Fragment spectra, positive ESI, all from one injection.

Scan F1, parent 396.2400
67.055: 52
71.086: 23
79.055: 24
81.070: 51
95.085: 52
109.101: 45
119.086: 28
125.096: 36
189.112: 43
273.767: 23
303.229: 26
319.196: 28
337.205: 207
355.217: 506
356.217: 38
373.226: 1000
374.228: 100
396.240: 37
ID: Fragments with one fitting formula: 95.085 C7H11+, 81.070 C6H9+, 67.055 C5H7+. Eluted at 352 s.

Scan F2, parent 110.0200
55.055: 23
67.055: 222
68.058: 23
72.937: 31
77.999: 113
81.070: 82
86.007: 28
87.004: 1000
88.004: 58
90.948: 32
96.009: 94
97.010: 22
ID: No confident match or formula. Eluted at 352 s.

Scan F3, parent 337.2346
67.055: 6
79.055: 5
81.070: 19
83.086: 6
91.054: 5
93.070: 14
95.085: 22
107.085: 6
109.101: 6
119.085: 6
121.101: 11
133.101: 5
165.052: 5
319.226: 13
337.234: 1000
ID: Best ion formula, uncertain: C18H34NaO4+. The call may need more than this one scan. (p = 0.57). Eluted at 353 s.

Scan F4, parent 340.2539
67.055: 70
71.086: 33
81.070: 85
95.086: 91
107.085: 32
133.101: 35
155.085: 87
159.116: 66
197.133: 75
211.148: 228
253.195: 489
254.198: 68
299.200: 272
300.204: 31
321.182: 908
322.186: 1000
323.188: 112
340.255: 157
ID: Fragments with one fitting formula: 95.086 C7H11+, 81.070 C6H9+, 67.055 C5H7+. Eluted at 353 s.

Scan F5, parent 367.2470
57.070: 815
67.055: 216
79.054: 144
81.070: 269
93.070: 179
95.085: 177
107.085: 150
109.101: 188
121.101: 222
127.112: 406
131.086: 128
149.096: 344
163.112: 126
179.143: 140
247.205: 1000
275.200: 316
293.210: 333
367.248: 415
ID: Best ion formula, uncertain: C21H35O5+. (p = 0.77). Eluted at 353 s.

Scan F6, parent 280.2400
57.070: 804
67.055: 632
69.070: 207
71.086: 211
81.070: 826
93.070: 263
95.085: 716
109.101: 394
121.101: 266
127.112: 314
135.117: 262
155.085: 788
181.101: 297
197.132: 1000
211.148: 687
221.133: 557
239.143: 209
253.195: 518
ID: Fragments with one fitting formula: 127.112 C8H15O+, 121.101 C9H13+, 109.101 C8H13+, 95.085 C7H11+, 93.070 C7H9+, 81.070 C6H9+, 67.055 C5H7+, 57.070 C4H9+. Eluted at 354 s.

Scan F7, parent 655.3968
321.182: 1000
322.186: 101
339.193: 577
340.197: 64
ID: Best ion formula, uncertain: C40H56NaO6+. (p = 0.75). Eluted at 356 s.

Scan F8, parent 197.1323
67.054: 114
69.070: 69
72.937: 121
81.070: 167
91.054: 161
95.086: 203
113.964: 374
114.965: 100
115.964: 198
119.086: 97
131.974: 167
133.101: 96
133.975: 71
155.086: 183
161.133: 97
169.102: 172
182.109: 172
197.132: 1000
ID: Losses from the precursor: C2H4 to 169.102, C3H6 to 155.086, C6H6 to 119.086. Best ion formula, uncertain: C15H17+. (p = 0.76). Eluted at 358 s.

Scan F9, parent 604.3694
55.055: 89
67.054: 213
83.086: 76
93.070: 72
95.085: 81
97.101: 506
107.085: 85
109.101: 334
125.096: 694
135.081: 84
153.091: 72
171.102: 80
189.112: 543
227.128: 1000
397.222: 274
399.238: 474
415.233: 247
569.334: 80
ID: Best ion formula, uncertain: C30H54NO11+. Eluted at 358 s.

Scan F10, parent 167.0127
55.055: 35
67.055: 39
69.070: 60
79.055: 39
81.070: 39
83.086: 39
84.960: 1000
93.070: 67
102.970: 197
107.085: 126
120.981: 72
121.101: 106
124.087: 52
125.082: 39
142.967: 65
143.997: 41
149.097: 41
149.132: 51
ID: Probably not a sample metabolite as such: calcium adduct ion, CaC5H7N2O2+. (p = 0.54). Eluted at 358 s.

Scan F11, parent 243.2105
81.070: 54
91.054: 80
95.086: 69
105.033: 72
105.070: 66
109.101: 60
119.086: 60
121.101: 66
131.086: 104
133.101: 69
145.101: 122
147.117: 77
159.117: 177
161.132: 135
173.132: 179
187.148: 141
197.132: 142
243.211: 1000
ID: Losses from the precursor: C4H8 to 187.148. Best ion formula, uncertain: C18H27+. (p = 0.78). Eluted at 359 s.

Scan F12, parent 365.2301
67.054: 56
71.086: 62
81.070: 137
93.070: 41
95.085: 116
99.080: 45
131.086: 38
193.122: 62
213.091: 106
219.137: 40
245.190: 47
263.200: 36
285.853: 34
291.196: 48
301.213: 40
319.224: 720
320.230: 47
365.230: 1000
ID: Losses from the precursor: CH2O2 to 319.224. Best ion formula, uncertain: C19H34NaO5+. (p = 0.68). Eluted at 359 s.

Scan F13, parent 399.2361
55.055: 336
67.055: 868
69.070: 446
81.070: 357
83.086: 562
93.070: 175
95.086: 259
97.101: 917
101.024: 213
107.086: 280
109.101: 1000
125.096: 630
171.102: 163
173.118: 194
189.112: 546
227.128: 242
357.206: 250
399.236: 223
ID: Best ion formula, uncertain: C21H35O7+. A better scan would help confirm this. (p = 0.86). Eluted at 360 s.

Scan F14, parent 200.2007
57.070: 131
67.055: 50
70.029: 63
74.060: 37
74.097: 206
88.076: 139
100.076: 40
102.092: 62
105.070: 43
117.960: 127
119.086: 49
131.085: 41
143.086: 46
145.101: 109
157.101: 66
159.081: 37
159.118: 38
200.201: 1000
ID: Likely formula C12H25NO ([M+H]+, ion C12H26NO+). Eluted at 361 s.

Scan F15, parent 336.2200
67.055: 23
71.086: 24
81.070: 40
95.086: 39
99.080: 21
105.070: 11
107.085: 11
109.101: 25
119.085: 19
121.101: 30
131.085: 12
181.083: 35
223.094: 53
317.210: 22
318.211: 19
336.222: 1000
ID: Fragments with one fitting formula: 121.101 C9H13+, 119.085 C9H11+, 109.101 C8H13+, 99.080 C6H11O+, 95.086 C7H11+, 81.070 C6H9+, 71.086 C5H11+, 67.055 C5H7+. Eluted at 362 s.

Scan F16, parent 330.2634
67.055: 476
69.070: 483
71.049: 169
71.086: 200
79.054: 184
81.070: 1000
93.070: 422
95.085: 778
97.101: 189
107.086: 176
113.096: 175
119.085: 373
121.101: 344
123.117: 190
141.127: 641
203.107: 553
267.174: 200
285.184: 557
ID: Likely formula C18H32O4 ([M+NH4]+, ion C18H36NO4+). (p = 0.85). Eluted at 362 s.

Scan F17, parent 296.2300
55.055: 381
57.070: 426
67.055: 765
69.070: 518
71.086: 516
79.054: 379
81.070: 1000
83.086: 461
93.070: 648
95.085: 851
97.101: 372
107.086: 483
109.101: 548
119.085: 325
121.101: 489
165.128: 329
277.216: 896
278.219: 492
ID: Losses from the precursor: H2O to 278.219. Tentatively the lipid FA 18:3;O (C18H30O3, [M+H]+). The selected precursor is its M+1 isotope peak. (p = 0.66). Eluted at 363 s.

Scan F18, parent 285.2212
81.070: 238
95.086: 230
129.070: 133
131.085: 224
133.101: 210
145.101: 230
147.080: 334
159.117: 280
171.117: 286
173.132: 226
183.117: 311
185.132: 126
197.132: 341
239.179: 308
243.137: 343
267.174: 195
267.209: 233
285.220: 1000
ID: Losses from the precursor: C2H6O to 239.179. Composition C20H29O+; not identified further. (p = 1.00). Eluted at 363 s.

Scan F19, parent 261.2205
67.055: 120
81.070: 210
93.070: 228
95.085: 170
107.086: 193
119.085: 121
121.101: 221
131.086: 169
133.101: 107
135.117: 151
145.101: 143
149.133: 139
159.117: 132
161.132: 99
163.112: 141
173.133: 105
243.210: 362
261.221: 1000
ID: Losses from the precursor: H2O to 243.210. Tentatively the lipid FA 18:3 (C18H30O2, [M+H-H2O]+). (p = 0.53). Eluted at 364 s.

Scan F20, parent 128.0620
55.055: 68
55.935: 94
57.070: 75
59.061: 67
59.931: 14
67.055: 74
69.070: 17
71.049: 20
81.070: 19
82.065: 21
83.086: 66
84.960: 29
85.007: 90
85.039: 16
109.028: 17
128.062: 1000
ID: No annotation. Eluted at 368 s.

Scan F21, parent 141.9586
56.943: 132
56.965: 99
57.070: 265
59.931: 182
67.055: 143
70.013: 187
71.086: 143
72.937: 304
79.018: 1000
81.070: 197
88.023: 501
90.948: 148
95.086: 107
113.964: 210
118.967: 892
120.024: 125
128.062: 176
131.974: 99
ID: Likely inorganic or metal-containing ion. (p = 0.80). Eluted at 369 s.

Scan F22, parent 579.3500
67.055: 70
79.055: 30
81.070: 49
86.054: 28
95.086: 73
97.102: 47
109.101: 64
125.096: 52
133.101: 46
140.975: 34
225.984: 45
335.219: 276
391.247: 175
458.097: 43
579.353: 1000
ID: Fragments with one fitting formula: 133.101 C10H13+, 125.096 C8H13O+, 109.101 C8H13+, 97.102 C7H13+, 95.086 C7H11+, 81.070 C6H9+, 79.055 C6H7+, 67.055 C5H7+. Eluted at 370 s.

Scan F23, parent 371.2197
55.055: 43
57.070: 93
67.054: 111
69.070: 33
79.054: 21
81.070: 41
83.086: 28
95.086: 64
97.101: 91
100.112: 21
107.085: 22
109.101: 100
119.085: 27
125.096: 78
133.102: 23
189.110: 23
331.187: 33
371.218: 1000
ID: Fragments with one fitting formula: 109.101 C8H13+, 97.101 C7H13+, 95.086 C7H11+, 81.070 C6H9+, 69.070 C5H9+, 67.054 C5H7+, 57.070 C4H9+, 55.055 C4H7+. Eluted at 371 s.

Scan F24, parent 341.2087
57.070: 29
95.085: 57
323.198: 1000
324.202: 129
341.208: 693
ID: Losses from the precursor: H2O to 323.198. Likely formula C20H30O3 ([M+Na]+, ion C20H30NaO3+). (p = 0.89). Eluted at 373 s.
Structure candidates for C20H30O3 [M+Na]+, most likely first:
  12-Hydroxyabietic acid, CC(C)C1=CC2=CCC3C(C)(C(=O)O)CCCC3(C)C2CC1O 6%
  (Ent-7alpha)-7-Hydroxy-8(14),15-pimaradien-19-oic acid, C=CC1(C)C=C2C(O)CC3C(C)(C(=O)O)CCCC3(C)C2CC1 6%
  other 88%

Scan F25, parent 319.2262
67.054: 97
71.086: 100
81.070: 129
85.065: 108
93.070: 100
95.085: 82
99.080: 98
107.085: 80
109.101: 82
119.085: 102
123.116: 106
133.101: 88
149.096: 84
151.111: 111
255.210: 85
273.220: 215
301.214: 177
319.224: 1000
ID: Losses from the precursor: CH2O2 to 273.220, CH2O2 + H2O to 255.210. Fragments with one fitting formula: 151.111 C10H15O+, 123.116 C9H15+, 119.085 C9H11+, 99.080 C6H11O+, 93.070 C7H9+, 85.065 C5H9O+, 81.070 C6H9+, 71.086 C5H11+. Eluted at 374 s.

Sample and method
Source given for the study: C57BL/6N
Instrument: Q Exactive
Material: rodent bedding
Extract: methanol-water (1:1)
Method: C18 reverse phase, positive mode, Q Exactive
Time: surgery
Latitude and longitude as deposited: 42.06 N, 87.67 W
Study: ONR Primary - Stool
Tags: sleep, GNPS, ONR, Stool, Metabolomics
